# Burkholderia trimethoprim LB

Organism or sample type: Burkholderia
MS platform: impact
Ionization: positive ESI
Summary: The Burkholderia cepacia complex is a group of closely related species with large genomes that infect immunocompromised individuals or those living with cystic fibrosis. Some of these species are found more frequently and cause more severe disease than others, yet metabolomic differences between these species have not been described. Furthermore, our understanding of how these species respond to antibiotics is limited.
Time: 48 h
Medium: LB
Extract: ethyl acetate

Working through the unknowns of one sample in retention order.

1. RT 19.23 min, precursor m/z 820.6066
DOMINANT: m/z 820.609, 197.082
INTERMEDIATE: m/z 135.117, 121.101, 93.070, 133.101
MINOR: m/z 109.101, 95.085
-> Small ions: 135.117 C10H15+, 133.101 C10H13+, 121.101 C9H13+, 109.101 C8H13+, 95.085 C7H11+, 93.070 C7H9+.

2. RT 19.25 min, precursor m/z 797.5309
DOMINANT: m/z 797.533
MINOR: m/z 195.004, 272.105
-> Best ion formula, uncertain: C42H79NaO10P+.
Assigned peaks: 195.004 C3H9NaO6P+; 272.105 C16H16O4+•; 797.533 precursor

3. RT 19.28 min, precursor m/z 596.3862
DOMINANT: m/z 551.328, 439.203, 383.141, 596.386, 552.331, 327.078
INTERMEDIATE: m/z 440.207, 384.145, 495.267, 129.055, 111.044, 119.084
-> Precursor loses C2H7N to 551.328. Small ions: 129.055 C6H9O3+.

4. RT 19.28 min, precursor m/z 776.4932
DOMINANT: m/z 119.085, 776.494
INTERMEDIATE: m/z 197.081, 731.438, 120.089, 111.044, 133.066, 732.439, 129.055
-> Precursor loses C2H7N to 731.438. Small ions: 119.085 C9H11+.

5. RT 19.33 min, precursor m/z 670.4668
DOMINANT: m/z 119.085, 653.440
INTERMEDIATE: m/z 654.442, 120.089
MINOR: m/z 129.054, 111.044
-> Best ion formula, uncertain: C40H64NO7+.
Assigned peaks: 119.085 C9H11+; 653.440 C40H61O7+ (NH3 lost)

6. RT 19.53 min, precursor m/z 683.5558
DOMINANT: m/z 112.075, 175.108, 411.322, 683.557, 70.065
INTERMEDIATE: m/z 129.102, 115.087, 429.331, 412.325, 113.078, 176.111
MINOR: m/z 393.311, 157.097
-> Ion C39H75N2O7+, likely [M+H]+ of C39H74N2O7; structure open. Likely class: Carboxylic acids and derivatives.
Assigned peaks: 70.065 C4H8N+; 112.075 C6H10NO+; 115.087 C5H11N2O+; 129.102 C6H13N2O+; 175.108 C7H15N2O3+; 393.311 C23H41N2O3+; 411.322 C23H43N2O4+; 429.331 C23H45N2O5+; 683.557 precursor

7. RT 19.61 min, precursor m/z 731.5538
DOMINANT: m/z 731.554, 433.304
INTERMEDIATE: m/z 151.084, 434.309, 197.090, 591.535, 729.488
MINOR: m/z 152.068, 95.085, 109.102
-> Best ion formula, uncertain: C41H76N2NaO7+.
Assigned peaks: 95.085 C7H11+; 109.102 C8H13+; 151.084 C6H12N2NaO+; 152.068 C6H11NNaO2+; 197.090 C7H14N2NaO3+; 731.554 precursor

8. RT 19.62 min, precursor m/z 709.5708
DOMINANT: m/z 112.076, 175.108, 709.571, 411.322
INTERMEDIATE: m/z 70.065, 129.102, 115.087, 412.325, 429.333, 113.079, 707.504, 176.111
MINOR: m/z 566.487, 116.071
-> Small ions: 115.087 C5H11N2O+, 70.065 C4H8N+. Often a marker: 70.065 (proline immonium); isomers are possible.

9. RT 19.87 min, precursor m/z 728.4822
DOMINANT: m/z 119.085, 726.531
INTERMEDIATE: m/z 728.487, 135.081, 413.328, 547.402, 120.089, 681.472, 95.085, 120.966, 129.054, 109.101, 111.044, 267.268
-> Tentatively the lipid PE 32:1;O (C37H72NO9P, [M+Na]+).
Assigned peaks: 95.085 C7H11+; 109.101 C8H13+; 111.044 C6H7O2+; 119.085 C9H11+; 129.054 C6H9O3+; 135.081 C9H11O+; 267.268 C18H35O+; 728.487 precursor

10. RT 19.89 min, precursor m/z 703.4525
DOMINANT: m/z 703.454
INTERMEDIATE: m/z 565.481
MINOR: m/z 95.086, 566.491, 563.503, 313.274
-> Best ion formula, uncertain: C42H64NaO7+. This ion alone may not settle the call.

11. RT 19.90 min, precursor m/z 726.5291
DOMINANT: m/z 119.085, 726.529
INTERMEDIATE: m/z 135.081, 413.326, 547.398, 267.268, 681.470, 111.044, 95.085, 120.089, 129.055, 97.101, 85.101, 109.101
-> Tentative formulas, best first: C44H72NO7+ (score 0.51, explains 92%). The first would be C44H71NO7 as [M+H]+. Under C44H72NO7+: fragment formulas: 681.470 C42H65O7+, 547.398 C33H55O6+, 413.326 C24H45O5+, 267.268 C18H35O+, 135.081 C9H11O+, 129.055 C6H9O3+, 119.085 C9H11+, 111.044 C6H7O2+, 109.101 C8H13+, 97.101 C7H13+, 95.085 C7H11+, 85.101 C6H13+. Precursor loses C2H7N to 681.470.

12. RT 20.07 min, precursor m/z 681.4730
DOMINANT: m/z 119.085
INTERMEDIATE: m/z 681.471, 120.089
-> Best ion formula, uncertain: C42H65O7+. This ion alone may not settle the call.
Assigned peaks: 119.085 C9H11+; 681.471 precursor

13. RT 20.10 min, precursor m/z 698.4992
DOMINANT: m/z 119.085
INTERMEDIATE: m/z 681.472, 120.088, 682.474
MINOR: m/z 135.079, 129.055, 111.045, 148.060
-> Ion C42H68NO7+, likely [M+NH4]+ of C42H64O7; structure open.
Assigned peaks: 119.085 C9H11+; 135.079 C9H11O+; 681.472 C42H65O7+ (NH3 lost)
Candidates for C42H64O7 [M+NH4]+, with the chance of each: 33% CCCCCCCCCCCCCCCCCC(=O)OCC(O)C1OC(c2ccc(C)c(C)c2)OC2COC(c3ccc(C)c(C)c3)OC21; 67% something else

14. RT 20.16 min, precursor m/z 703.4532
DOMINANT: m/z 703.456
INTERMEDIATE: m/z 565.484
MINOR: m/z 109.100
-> Best ion formula, uncertain: C42H64NaO7+. This scan alone may not settle the call.

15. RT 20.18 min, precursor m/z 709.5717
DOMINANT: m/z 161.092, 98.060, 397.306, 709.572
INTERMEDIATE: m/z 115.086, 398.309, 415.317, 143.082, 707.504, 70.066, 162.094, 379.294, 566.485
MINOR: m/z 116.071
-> Small ions: 115.086 C5H11N2O+, 70.066 C4H8N+.

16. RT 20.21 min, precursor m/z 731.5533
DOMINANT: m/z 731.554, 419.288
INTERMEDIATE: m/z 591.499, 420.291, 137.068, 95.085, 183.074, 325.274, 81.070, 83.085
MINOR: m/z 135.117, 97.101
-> Small ions: 135.117 C10H15+, 97.101 C7H13+, 95.085 C7H11+, 83.085 C6H11+, 81.070 C6H9+.

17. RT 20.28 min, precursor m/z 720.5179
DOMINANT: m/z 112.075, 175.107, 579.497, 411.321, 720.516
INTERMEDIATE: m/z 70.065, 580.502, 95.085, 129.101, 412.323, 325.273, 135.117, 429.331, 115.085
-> Tentatively the lipid PE 33:1;O (C38H74NO9P, [M+H]+). This scan alone may not settle the call.
Assigned peaks: 70.065 C4H8N+; 95.085 C7H11+; 112.075 C6H10NO+; 135.117 C10H15+; 325.273 C20H37O3+; 411.321 C21H48O5P+; 579.497 C36H67O5+ (C2H8NO4P lost); 720.516 precursor

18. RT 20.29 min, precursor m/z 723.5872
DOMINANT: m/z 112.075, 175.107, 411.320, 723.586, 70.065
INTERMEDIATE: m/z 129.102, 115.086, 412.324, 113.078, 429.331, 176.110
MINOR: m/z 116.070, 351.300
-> Best ion formula, uncertain: C42H79N2O7+.
Assigned peaks: 70.065 C4H8N+; 112.075 C6H10NO+; 115.086 C5H11N2O+; 129.102 C6H13N2O+; 175.107 C7H15N2O3+; 411.320 C23H43N2O4+; 429.331 C23H45N2O5+; 723.586 precursor

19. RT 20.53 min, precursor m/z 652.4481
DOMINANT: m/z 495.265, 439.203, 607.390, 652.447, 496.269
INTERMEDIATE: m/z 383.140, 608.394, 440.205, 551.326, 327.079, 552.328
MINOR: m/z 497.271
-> Tentative formulas, best first: C33H68NO7P2+ (score 0.10, explains 92%). Precursor loses C2H7N to 607.390.

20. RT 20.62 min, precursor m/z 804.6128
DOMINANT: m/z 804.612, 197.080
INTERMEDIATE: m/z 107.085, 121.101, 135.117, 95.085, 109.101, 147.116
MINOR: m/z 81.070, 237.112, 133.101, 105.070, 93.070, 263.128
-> Small ions: 147.116 C11H15+, 135.117 C10H15+, 133.101 C10H13+, 121.101 C9H13+, 109.101 C8H13+, 107.085 C8H11+, 105.070 C8H9+, 95.085 C7H11+, 93.070 C7H9+, 81.070 C6H9+.

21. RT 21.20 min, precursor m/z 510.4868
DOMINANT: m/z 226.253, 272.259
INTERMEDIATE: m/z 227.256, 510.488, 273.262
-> [M+H]+ of C32H63NO3; probably 2-(hexadecanoylamino)hexadecanoic acid, CCCCCCCCCCCCCCCC(=O)NC(CCCCCCCCCCCCCC)C(=O)O or a near isomer. Likely class: Carboxylic acids and derivatives.
Assigned peaks: 226.253 C15H32N+; 272.259 C16H34NO2+; 510.488 precursor
Candidates for C32H63NO3 [M+H]+, with the chance of each: 79% 2-(hexadecanoylamino)hexadecanoic acid, CCCCCCCCCCCCCCCC(=O)NC(CCCCCCCCCCCCCC)C(=O)O; 21% something else

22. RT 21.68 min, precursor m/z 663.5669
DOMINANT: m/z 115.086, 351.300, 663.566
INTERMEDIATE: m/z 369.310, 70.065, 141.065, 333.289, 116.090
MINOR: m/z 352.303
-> Ion C40H75N2O5+, likely [M+H]+ of C40H74N2O5; structure open. Likely class: Carboxylic acids and derivatives.
Assigned peaks: 70.065 C4H8N+; 115.086 C5H11N2O+; 141.065 C6H9N2O2+; 333.289 C21H37N2O+; 351.300 C21H39N2O2+; 369.310 C21H41N2O3+; 663.566 precursor
Candidates for C40H74N2O5 [M+H]+, with the chance of each: 21% Cepaciamide A, CCCCCCCCCCCCCC(CC(=O)NC1CCCNC1=O)OC(=O)C(O)CCC1CC1CCCCCCCCCCCC; 6% CCCCCCCCCCCCCC(CC(=O)NC1CCCNC1=O)OC(=O)C(O)CCCCCCCCC1CC1CCCCCC; 73% something else

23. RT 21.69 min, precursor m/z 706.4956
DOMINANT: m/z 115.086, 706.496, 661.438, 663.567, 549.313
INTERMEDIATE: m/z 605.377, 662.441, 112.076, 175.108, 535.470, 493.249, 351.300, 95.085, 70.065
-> Best ion formula, uncertain: C37H73NO9P+. This scan alone may not settle the call.

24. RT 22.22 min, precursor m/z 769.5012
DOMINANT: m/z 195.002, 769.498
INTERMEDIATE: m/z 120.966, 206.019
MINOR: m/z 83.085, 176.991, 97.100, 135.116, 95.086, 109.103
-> Ion C40H75NaO10P+, likely [M+Na]+ of C40H75O10P; structure open. This scan alone may not settle the call.
Assigned peaks: 83.085 C6H11+; 176.991 C3H7NaO5P+; 195.002 C3H9NaO6P+; 769.498 precursor

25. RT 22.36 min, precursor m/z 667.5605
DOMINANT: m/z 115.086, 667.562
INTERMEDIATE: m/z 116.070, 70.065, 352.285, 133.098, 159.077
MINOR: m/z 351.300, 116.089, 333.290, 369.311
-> Ion C39H75N2O6+, likely [M+H]+ of C39H74N2O6; structure open. Likely class: Carboxylic acids and derivatives.
Assigned peaks: 70.065 C4H8N+; 115.086 C5H11N2O+; 116.070 C5H10NO2+; 133.098 C5H13N2O2+; 159.077 C6H11N2O3+; 351.300 C21H39N2O2+; 352.285 C21H38NO3+; 667.562 precursor
Candidates for C39H74N2O6 [M+H]+, with the chance of each: 11% CCCCCCC=CCCCCCCCC(O)CC(=O)OC(CCCCCCCCCCCCC)CC(=O)NC(CCCN)C(=O)O (in silico); 89% something else

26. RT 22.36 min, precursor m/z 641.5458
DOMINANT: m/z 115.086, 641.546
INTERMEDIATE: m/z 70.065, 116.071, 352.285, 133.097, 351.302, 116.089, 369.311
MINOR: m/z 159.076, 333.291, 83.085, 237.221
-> Ion C37H73N2O6+, likely [M+H]+ of C37H72N2O6; structure open. Likely class: Carboxylic acids and derivatives.
Assigned peaks: 70.065 C4H8N+; 115.086 C5H11N2O+; 116.071 C5H10NO2+; 133.097 C5H13N2O2+; 159.076 C6H11N2O3+; 352.285 C21H38NO3+; 369.311 C21H41N2O3+; 641.546 precursor

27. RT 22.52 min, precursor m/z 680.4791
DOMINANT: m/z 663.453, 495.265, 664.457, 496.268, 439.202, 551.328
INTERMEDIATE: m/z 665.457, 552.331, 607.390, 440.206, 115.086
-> Tentatively Tris(2,4-di-tert-butylphenyl)phosphate, CC(C)(C)c1ccc(OP(=O)(Oc2ccc(C(C)(C)C)cc2C(C)(C)C)Oc2ccc(C(C)(C)C)cc2C(C)(C)C)c(C(C)(C)C)c1 (C42H63O4P, [M+NH4]+). Likely class: Organic phosphoric acids and derivatives.
Assigned peaks: 439.202 C26H32O4P+; 495.265 C30H40O4P+ (C12H27N lost); 551.328 C34H48O4P+ (C8H19N lost); 607.390 C38H56O4P+ (C4H11N lost); 663.453 C42H64O4P+ (NH3 lost)
Candidates for C42H63O4P [M+NH4]+, with the chance of each: 64% Tris(2,4-di-tert-butylphenyl)phosphate, CC(C)(C)c1ccc(OP(=O)(Oc2ccc(C(C)(C)C)cc2C(C)(C)C)Oc2ccc(C(C)(C)C)cc2C(C)(C)C)c(C(C)(C)C)c1; 36% something else

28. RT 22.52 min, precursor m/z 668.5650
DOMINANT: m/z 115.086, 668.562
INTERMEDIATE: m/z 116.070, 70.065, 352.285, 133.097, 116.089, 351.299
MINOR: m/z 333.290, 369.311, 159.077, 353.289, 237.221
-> Ion C39H75N2O6+, likely [M+H]+ of C39H74N2O6; structure open. Likely class: Carboxylic acids and derivatives. The selected precursor is its M+1 isotope peak.

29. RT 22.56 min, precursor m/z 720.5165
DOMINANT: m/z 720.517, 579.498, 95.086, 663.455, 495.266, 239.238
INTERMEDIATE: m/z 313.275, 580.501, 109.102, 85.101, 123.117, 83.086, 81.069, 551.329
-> [M+H]+ of C38H74NO9P; a weak lead is CCCCCCCCCCCCCCC(=O)OCC(COP(=O)(O)OCCNC(=O)CC)OC(=O)CCCCCCCCCCCCCC or something close to it. Likely class: Glycerophospholipids.
Assigned peaks: 81.069 C6H9+; 83.086 C6H11+; 85.101 C6H13+; 95.086 C7H11+; 109.102 C8H13+; 123.117 C9H15+; 239.238 C16H31O+; 313.275 C19H37O3+; 579.498 C36H67O5+ (C2H8NO4P lost); 663.455 C35H68O9P+ (C3H7N lost); 720.517 precursor

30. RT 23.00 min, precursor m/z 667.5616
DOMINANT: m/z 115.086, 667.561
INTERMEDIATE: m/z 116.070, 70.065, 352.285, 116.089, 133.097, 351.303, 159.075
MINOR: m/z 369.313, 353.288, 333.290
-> Ion C39H75N2O6+, likely [M+H]+ of C39H74N2O6; structure open. Likely class: Carboxylic acids and derivatives.
Assigned peaks: 70.065 C4H8N+; 115.086 C5H11N2O+; 116.070 C5H10NO2+; 133.097 C5H13N2O2+; 159.075 C6H11N2O3+; 352.285 C21H38NO3+; 667.561 precursor
Candidates for C39H74N2O6 [M+H]+, with the chance of each: 11% CCCCCCC=CCCCCCCCC(O)CC(=O)OC(CCCCCCCCCCCCC)CC(=O)NC(CCCN)C(=O)O (in silico); 89% something else
